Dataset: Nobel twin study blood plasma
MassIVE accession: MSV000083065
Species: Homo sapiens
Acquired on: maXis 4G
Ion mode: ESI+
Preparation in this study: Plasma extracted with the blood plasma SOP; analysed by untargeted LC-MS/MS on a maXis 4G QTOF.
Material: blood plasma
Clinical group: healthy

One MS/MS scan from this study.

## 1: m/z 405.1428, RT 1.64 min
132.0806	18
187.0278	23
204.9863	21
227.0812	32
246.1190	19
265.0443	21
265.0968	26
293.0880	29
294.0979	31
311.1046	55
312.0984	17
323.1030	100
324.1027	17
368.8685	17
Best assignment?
Low-mass fragments fit 132.0806 C9H10N+.
